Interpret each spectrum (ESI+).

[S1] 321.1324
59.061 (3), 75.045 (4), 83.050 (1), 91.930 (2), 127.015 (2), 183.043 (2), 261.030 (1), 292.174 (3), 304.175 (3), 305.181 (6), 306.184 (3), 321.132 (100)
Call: Fragments with one fitting formula: 75.045 C3H7O2+, 59.061 C2H7N2+. Observed at 117 s.

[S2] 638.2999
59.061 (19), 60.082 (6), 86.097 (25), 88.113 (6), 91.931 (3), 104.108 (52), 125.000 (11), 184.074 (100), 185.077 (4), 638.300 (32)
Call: Fragments with one fitting formula: 104.108 C5H14NO+, 88.113 C5H14N+, 86.097 C5H12N+, 60.082 C3H10N+, 59.061 C2H7N2+. Commonly read as 104.108 (choline), though other structures fit. Observed at 119 s.

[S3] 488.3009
59.061 (64), 73.077 (6), 74.097 (100, C4H12N+), 88.113 (19, C5H14N+), 102.128 (6, C6H16N+), 119.086 (39, C9H11+), 135.081 (7, C9H11O+), 415.213 (5, C22H32NaO6+ loss of C4H11N)
Call: [M+Na]+ of C26H43NO6; best candidate, uncertain: glycocholic acid, CC(CCC(=O)NCC(=O)O)C1CCC2C3C(O)CC4CC(O)CCC4(C)C3CC(O)C12C. This ion alone may not settle the call. (p = 0.56). Observed at 119 s.

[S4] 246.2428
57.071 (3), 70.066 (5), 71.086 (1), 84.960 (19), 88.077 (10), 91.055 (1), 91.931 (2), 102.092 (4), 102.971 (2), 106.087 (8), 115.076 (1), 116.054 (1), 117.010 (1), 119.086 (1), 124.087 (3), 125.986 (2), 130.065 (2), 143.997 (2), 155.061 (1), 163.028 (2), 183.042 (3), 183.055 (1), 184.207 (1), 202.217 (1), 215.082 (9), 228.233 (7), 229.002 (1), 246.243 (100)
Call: Ion formula C14H32NO2+; adduct and structure open. Observed at 125 s.

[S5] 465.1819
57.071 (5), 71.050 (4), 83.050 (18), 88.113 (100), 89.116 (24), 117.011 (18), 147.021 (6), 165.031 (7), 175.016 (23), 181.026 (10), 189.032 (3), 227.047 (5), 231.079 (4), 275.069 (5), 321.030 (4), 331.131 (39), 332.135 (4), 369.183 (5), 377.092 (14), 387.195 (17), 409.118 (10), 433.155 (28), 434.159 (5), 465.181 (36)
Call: Best ion formula, uncertain: C20H35O8P2+. This ion alone may not settle the call. Observed at 125 s.

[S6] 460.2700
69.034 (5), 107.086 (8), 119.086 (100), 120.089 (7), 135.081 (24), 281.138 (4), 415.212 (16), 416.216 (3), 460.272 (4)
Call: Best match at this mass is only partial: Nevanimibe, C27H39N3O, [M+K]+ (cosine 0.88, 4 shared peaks). Losses from the precursor: C2H7N to 415.212. Fragments with one fitting formula: 107.086 C8H11+. Observed at 126 s.

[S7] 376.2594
57.071 (15, C4H9+ (piece *C(C)(C)C)), 91.929 (1), 125.071 (2, C6H9N2O+), 126.055 (2, C6H8NO2+), 208.144 (1, C11H18N3O+), 209.129 (9, C11H17N2O2+), 210.112 (1, C11H16NO3+), 210.132 (1), 218.129 (4, C12H16N3O+), 219.114 (1), 274.190 (1), 275.177 (5, C16H23N2O2+ (piece *c1cc(NC(=O)C(C)(C)C)cc(NC(=O)C(C)(C)C)c1)), 292.203 (8, C16H26N3O2+ (piece *Nc1cc(NC(=O)C(C)(C)C)cc(NC(=O)C(C)(C)C)c1)), 293.186 (7, C16H25N2O3+ loss of C5H9N), 294.190 (1), 302.187 (13, C17H24N3O2+ loss of C4H10O), 303.190 (1), 358.250 (1, C21H32N3O2+ loss of H2O), 376.260 (100, C21H34N3O3+ (precursor))
Call: Likely CC(C)(C)C(=O)Nc1cc(NC(=O)C(C)(C)C)cc(NC(=O)C(C)(C)C)c1 (C21H33N3O3, [M+H]+). Class: Benzene and substituted derivatives. (p = 0.75). Observed at 126 s.
Candidates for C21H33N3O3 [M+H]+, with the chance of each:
CC(C)(C)C(=O)Nc1cc(NC(=O)C(C)(C)C)cc(NC(=O)C(C)(C)C)c1: 0.75
none of these: 0.25

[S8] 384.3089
57.071 (2, C4H9+), 59.050 (3, C3H7O+), 59.061 (11), 71.086 (3, C5H11+), 81.071 (2, C6H9+), 87.045 (1, C4H7O2+), 88.113 (5, C5H14N+), 91.932 (1), 93.070 (1, C7H9+), 95.086 (1, C7H11+), 97.065 (1, C6H9O+), 101.060 (1, C5H9O2+), 102.128 (1, C6H16N+), 103.076 (14, C5H11O2+), 109.102 (1, C8H13+), 111.044 (3, C6H7O2+), 119.086 (3, C9H11+), 127.076 (1, C7H11O2+), 129.055 (3, C6H9O3+), 147.066 (1, C6H11O4+), 147.080 (3), 147.118 (1, C11H15+), 175.134 (1, C9H19O3+), 185.118 (2, C10H17O3+), 384.309 (100, C20H43NNaO4+ (precursor))
Call: Best ion formula, uncertain: C20H43NNaO4+. This ion alone may not settle the call. (p = 0.89). Observed at 130 s.

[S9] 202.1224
173.084 (1), 174.092 (43, C11H12NO+ loss of C2H4), 175.095 (4), 202.123 (100, C13H16NO+ (precursor))
Call: [M+H]+ of C13H15NO; best candidate, uncertain: 6-ethoxy-2,4-dimethylquinoline, CCOc1ccc2nc(C)cc(C)c2c1. Class: Quinolines and derivatives. (p = 0.67). Observed at 132 s.
Candidates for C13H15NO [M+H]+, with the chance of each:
6-ethoxy-2,4-dimethylquinoline, CCOc1ccc2nc(C)cc(C)c2c1: 0.67
none of these: 0.33

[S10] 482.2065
57.071 (7, C4H9+), 71.050 (4), 83.050 (26, C5H7O+), 101.060 (3), 117.011 (23), 147.021 (9, C5H8O3P+), 147.117 (3), 165.032 (10, C5H10O4P+), 175.016 (24, C6H8O4P+), 181.026 (14, C5H10O5P+), 189.032 (8, C7H10O4P+), 213.053 (4), 227.047 (4), 231.078 (4), 245.094 (4, C11H18O4P+), 259.013 (4), 275.068 (5), 313.121 (3), 321.030 (5), 331.131 (50), 332.134 (6), 369.184 (6, C19H30O5P+), 377.092 (16), 387.194 (19), 388.197 (3), 408.106 (5), 409.117 (11, C16H27O8P2+ loss of C4H11N), 433.155 (37, C19H31O7P2+ loss of CH7NO), 434.158 (6), 464.169 (5), 465.181 (100, C20H35O8P2+ loss of NH3), 466.185 (20)
Call: Best ion formula, uncertain: C20H38NO8P2+. (p = 0.72). Observed at 134 s.

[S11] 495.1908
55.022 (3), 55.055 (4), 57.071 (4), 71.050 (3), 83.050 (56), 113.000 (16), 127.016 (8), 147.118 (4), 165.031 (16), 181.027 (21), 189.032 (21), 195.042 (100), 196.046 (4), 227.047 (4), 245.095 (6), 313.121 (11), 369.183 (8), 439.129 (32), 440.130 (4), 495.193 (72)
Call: Tentative formulas, best first: C21H37O9P2+ 0.19. Losses from the precursor: C4H8 to 439.129. Observed at 135 s.

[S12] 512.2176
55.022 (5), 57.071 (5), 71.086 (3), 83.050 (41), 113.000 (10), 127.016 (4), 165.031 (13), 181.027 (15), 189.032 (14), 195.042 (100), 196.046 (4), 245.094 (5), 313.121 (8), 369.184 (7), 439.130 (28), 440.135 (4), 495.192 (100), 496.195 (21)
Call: Losses from the precursor: NH3 to 495.192. Observed at 135 s.

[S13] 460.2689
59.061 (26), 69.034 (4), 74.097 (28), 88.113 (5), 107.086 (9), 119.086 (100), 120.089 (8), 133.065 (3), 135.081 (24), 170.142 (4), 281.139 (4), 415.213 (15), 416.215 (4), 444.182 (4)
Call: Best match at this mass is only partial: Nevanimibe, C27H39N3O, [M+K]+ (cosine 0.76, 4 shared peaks). Losses from the precursor: C2H7N to 415.213. Fragments with one fitting formula: 119.086 C9H11+, 107.086 C8H11+, 88.113 C5H14N+, 74.097 C4H12N+, 59.061 C2H7N2+. Observed at 136 s.

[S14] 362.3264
57.071 (2, C4H9+), 70.066 (8, C4H8N+), 71.086 (2, C5H11+), 72.081 (1), 84.081 (1), 86.097 (1), 88.076 (6, C4H10NO+), 102.092 (3, C5H12NO+), 132.102 (6, C6H14NO2+), 146.118 (6, C7H16NO2+), 212.238 (2, C14H30N+), 256.264 (21, C16H34NO+), 257.267 (3), 300.290 (35, C18H38NO2+ loss of C2H6O2), 301.293 (6), 344.316 (2, C20H42NO3+ loss of H2O), 362.327 (100, C20H44NO4+ (precursor))
Call: [M+H]+ of C20H43NO4; a weak lead is CCCCCCCCCCCCN(CCOCCO)CCOCCO or something close to it. Class: Organonitrogen compounds. (p = 0.56). Observed at 136 s.
Candidates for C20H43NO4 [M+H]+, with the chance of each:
CCCCCCCCCCCCN(CCOCCO)CCOCCO: 0.56
none of these: 0.44

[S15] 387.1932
57.071 (9, C4H9+), 59.061 (3), 71.050 (14, C4H7O+), 83.050 (22, C5H7O+), 101.060 (7, C5H9O2+), 175.016 (93), 176.019 (4), 227.047 (6, C12H7N2O3+), 231.079 (10, C12H11N2O3+), 275.069 (16, C13H11N2O5+), 331.131 (100, C17H19N2O5+ loss of C4H8), 332.135 (12), 387.194 (43, C21H27N2O5+ (precursor))
Call: Best ion formula, uncertain: C21H27N2O5+. (p = 0.75). Observed at 136 s.

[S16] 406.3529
57.071 (3, C4H9+), 59.061 (6), 70.066 (9, C4H8N+), 84.081 (2, C5H10N+), 86.097 (2, C5H12N+), 88.076 (4, C4H10NO+), 88.113 (2, C5H14N+), 89.060 (2), 91.933 (2), 114.092 (2, C6H12NO+), 132.103 (5, C6H14NO2+), 146.118 (7, C7H16NO2+), 176.129 (2, C8H18NO3+), 212.238 (2, C14H30N+), 238.254 (3), 256.264 (10, C16H34NO+), 300.290 (38, C18H38NO2+), 301.294 (5), 344.317 (18, C20H42NO3+ loss of C2H6O2), 345.321 (3), 406.354 (100, C22H48NO5+ (precursor))
Call: [M+H]+ of C22H47NO5; a weak lead is CCCCCCCCCCCCN(CCOCCO)CCOCCOCCO or something close to it. Class: Organonitrogen compounds. (p = 0.69). Observed at 137 s.
Candidates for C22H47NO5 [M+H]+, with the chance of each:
CCCCCCCCCCCCN(CCOCCO)CCOCCOCCO: 0.69
CCCCCCCCCCCCN(CCO)CCOCCOCCOCCO: 0.03
none of these: 0.28

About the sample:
Organism or sample type: Homo sapiens
Instrument: Q-Exactive
Preparation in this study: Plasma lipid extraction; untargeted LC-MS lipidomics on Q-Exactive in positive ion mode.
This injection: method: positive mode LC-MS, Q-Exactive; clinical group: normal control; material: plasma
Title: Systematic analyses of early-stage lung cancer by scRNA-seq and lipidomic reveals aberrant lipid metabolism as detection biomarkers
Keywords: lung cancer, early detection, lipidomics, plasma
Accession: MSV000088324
